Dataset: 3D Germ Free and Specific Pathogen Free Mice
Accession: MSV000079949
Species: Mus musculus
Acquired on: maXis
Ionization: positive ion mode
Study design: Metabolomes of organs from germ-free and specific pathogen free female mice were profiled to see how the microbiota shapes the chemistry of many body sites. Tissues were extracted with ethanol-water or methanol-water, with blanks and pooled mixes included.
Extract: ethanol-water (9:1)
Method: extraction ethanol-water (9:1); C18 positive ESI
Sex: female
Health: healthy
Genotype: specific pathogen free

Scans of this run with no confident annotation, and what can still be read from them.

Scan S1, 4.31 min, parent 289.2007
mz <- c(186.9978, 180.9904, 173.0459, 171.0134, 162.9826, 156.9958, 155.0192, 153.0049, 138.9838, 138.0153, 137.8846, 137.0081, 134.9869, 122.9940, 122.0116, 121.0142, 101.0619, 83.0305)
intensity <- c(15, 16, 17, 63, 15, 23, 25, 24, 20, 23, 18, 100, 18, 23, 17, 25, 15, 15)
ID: No confident match or formula.

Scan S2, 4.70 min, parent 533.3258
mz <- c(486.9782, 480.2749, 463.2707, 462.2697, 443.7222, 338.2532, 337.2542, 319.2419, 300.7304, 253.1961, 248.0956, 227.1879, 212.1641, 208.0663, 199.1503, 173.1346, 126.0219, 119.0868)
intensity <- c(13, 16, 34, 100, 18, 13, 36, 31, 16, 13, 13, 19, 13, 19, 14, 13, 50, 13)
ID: Main product ions: 480.2749 C26H42NO5S+, 462.2697 C26H40NO4S+, 199.1503 C12H23S+, 126.0219 C2H8NO3S+. Tentatively Taurocholic acid, CC(CCC(=O)NCCS(=O)(=O)O)C1CCC2C3C(O)CC4CC(O)CCC4(C)C3CC(O)C12C or a related isomer (C26H45NO7S, [M+NH4]+). Likely class: Steroids and steroid derivatives.
Chance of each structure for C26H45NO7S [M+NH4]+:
Taurocholic acid, CC(CCC(=O)NCCS(=O)(=O)O)C1CCC2C3C(O)CC4CC(O)CCC4(C)C3CC(O)C12C (0.18)
CC(CCC(=O)NCCS(=O)(=O)O)C1CCC2C3(O)CCC4CC(O)CCC4(C)C3CC(O)C12C (0.09)
CC(CCC(=O)NCCS(=O)(=O)O)C1CCC2C3CC(O)C4CC(O)CCC4(C)C3CC(O)C12C (0.05)
none of these (0.68)

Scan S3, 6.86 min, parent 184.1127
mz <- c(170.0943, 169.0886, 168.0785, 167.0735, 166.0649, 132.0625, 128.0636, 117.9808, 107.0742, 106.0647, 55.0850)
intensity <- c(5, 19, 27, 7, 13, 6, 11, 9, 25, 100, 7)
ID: Fragments with one fitting formula: 106.0647 C7H8N+. Ranked ion formulas (unconfirmed): C13H14N+, score 0.70. Top candidate: [M+H]+ of C13H13N.

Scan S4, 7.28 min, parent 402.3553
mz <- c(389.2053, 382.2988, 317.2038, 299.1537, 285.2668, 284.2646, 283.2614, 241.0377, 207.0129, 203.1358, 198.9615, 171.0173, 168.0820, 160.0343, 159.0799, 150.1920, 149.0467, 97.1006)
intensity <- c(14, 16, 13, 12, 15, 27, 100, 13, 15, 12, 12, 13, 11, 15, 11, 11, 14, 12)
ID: Fragments with one fitting formula: 97.1006 C7H13+.

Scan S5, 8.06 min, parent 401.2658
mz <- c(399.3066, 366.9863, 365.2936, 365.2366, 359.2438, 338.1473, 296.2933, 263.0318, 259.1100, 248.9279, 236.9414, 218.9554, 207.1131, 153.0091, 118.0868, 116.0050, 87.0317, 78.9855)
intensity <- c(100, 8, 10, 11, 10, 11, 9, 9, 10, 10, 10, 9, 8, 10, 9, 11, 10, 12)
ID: Tentative composition C23H38NaO4+. Another ion of the same compound would help confirm this. Much of the strong signal is not assigned to this ion.

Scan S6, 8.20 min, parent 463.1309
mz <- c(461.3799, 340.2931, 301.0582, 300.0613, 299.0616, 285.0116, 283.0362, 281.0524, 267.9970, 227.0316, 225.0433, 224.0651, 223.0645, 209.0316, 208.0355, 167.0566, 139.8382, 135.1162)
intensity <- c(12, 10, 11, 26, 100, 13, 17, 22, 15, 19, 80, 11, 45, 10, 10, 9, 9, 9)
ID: Fragments with one fitting formula: 135.1162 C10H15+. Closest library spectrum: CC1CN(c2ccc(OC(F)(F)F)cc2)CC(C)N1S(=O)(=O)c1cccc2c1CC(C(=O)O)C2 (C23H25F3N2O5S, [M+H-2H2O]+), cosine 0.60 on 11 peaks; too weak to name it.

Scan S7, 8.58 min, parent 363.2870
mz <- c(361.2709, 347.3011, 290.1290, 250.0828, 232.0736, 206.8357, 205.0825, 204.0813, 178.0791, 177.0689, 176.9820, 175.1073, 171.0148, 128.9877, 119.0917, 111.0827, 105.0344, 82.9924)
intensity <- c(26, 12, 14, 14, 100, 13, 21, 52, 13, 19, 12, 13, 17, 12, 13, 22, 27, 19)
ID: No annotation.

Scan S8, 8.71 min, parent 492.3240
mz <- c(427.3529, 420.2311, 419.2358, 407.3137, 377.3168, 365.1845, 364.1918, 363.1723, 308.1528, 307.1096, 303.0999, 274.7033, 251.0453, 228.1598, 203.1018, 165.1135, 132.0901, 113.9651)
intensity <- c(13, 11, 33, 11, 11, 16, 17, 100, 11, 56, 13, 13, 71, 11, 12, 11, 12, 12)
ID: Tentative composition C28H47NO4P+. Another ion of the same compound would help confirm this.

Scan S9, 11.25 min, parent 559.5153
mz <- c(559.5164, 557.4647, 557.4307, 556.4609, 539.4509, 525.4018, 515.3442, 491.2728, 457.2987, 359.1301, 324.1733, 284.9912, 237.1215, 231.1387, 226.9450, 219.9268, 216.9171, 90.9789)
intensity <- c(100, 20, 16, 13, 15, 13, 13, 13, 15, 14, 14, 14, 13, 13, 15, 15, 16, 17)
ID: Tentative composition C34H68N2NaO2+. Another ion of the same compound would help confirm this. Much of the strong signal is not assigned to this ion.

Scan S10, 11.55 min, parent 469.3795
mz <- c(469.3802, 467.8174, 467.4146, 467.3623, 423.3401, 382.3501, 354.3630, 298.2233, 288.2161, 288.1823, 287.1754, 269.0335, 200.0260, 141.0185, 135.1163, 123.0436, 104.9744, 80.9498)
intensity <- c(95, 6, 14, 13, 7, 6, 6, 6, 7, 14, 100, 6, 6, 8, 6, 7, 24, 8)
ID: Fragments with one fitting formula: 135.1163 C10H15+. Ranked ion formulas (unconfirmed): C26H55NaO3P+, score 0.16; C28H54O3P+, score 0.10.

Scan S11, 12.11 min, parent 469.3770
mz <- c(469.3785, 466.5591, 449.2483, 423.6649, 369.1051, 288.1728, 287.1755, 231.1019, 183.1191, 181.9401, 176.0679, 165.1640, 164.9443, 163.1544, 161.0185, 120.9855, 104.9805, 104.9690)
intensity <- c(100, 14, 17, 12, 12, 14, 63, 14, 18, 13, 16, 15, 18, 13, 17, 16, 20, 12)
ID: Fragments with one fitting formula: 165.1640 C12H21+, 163.1544 C6H19N4O+.
